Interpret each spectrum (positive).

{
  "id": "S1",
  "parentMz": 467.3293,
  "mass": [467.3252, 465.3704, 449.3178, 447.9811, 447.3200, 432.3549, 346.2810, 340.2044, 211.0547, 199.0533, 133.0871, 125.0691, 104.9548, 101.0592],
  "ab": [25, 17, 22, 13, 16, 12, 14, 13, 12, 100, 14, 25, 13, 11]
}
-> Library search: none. No confident formula. Precursor loses H2O to 449.3178, HF to 447.3200. Retention time: 747 s.

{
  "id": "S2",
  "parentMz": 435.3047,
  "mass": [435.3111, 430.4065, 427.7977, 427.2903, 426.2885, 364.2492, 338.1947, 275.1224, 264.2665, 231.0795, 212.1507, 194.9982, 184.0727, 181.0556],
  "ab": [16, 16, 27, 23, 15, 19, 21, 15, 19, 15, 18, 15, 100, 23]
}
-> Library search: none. No confident formula. Retention time: 761 s.

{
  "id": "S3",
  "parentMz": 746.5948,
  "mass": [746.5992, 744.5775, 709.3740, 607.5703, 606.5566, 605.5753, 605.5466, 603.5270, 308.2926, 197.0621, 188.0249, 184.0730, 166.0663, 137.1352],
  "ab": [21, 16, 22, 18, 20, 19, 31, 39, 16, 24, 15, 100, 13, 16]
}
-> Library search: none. No confident formula. Precursor loses C2H8NO4P to 605.5753. Retention time: 780 s.

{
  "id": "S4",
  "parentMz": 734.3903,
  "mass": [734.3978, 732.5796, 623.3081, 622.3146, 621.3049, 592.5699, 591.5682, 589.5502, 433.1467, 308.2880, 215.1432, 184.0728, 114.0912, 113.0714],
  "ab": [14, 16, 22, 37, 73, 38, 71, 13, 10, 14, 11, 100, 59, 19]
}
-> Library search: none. No confident formula. Small ions: 113.0714 C5H9N2O+. Retention time: 800 s.

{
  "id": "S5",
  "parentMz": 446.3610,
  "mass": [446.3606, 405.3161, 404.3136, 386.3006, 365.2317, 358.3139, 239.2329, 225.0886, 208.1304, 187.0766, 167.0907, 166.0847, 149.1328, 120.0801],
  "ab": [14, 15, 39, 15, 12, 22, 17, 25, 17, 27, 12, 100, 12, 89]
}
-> Likely formula C28H47NO3 ([M+H]+, ion C28H48NO3+). Estimated probability 0.75. Retention time: 802 s.
Annotated peaks: 120.0801: C8H10N+; 149.1328: C11H17+; 166.0847: C9H12NO2+; 187.0766: C12H11O2+; 208.1304: C12H18NO2+; 358.3139: C24H40NO+ (loss of C4H8O2); 386.3006: C25H40NO2+ (loss of C3H8O); 404.3136: C25H42NO3+ (loss of C3H6); 446.3606: C28H48NO3+ (precursor)

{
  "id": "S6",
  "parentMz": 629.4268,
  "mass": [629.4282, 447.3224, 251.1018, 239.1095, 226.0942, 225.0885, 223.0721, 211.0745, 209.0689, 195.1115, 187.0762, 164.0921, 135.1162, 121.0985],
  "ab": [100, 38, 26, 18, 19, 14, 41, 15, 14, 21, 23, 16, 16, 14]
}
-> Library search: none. No confident formula. Retention time: 820 s.

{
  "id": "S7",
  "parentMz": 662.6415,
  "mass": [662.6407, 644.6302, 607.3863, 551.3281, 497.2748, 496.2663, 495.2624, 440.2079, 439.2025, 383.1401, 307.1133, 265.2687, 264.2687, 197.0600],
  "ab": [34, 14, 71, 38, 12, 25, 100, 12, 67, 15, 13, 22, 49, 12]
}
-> Best ion formula, uncertain: C43H84NO3+. The call may need more than this one scan. Much of the strong signal is not assigned to this ion. Retention time: 852 s.

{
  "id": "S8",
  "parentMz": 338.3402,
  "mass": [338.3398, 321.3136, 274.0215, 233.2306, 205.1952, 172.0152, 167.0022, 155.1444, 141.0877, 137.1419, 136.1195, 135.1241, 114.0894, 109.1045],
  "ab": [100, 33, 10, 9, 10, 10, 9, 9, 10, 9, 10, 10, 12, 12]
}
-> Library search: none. No confident formula. Precursor loses NH3 to 321.3136. Small ions: 155.1444 C10H19O+. Retention time: 861 s.

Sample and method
Source given for the study: mixed oral bacterial isolates
Acquired on: maXis
Preparation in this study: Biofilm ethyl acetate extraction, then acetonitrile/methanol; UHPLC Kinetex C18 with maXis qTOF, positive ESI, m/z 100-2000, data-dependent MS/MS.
Run details: medium: SHI medium with sucrose; material: biofilm extract
Study: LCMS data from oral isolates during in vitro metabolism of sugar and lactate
